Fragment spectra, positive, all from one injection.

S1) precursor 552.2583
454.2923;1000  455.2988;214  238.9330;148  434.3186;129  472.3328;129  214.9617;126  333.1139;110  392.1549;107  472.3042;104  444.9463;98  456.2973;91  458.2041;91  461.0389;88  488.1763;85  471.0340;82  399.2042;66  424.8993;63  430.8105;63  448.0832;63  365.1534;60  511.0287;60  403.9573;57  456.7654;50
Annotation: [M+Na]+ of C26H43NO8S; probably glycodeoxycholic acid 3-sulfate, CC(CCC(=O)NCC(=O)O)C1CCC2C3CCC4CC(OS(=O)(=O)O)CCC4(C)C3CC(O)C12C or a near isomer. Likely class: Steroids and steroid derivatives. Another ion of the same compound would help confirm this. Observed at 3.4 min.
Assigned peaks: 333.1139: C16H22NaO4S+; 399.2042: C17H35O8S+ (C9H8NNa lost); 454.2923: C26H41NNaO4+ (H2O4S lost); 455.2988: C25H43O7+ (CNNaOS lost); 472.3042: C26H43NNaO5+ (SO3 lost)

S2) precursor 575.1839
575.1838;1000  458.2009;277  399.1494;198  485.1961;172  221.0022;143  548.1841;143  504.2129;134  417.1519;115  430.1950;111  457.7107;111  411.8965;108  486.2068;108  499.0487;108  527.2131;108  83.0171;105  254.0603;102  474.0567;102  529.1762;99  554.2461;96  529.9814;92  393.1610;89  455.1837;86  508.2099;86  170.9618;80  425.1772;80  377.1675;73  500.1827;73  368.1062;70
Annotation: Precursor loses CH2O2 to 529.1762, C6H8O6 to 399.1494. Observed at 3.8 min.

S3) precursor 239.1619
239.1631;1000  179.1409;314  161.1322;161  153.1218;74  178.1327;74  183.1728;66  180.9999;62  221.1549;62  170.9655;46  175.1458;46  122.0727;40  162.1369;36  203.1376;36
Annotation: Likely formula C14H22O3 ([M+H]+, ion C14H23O3+). A better scan would help confirm this. Observed at 4.4 min.
Structure candidates for C14H22O3 [M+H]+, most likely first: 3,4-Dimethyl-5-pentyl-2-furanpropanoic acid, CCCCCc1oc(CCC(=O)O)c(C)c1C (0.35); something else (0.65)
Assigned peaks: 161.1322: C12H17+ (C2H6O3 lost); 175.1458: C13H19+ (CH2O2 + H2O lost); 179.1409: C12H19O+ (C2H4O2 lost); 183.1728: C12H23O+ (C2O2 lost); 221.1549: C14H21O2+ (H2O lost); 239.1631: C14H23O3+ (precursor)

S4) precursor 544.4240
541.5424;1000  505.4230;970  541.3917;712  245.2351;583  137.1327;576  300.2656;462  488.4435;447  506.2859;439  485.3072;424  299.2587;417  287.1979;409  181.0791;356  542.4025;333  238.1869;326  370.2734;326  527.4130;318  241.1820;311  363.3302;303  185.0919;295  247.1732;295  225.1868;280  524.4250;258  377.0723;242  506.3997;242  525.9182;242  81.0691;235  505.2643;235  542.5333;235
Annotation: Low-mass fragments fit 137.1327 C10H17+. Observed at 5.6 min.

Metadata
Organism or sample type: Homo sapiens
MS platform: maXis
Data set: DrugMetabolism
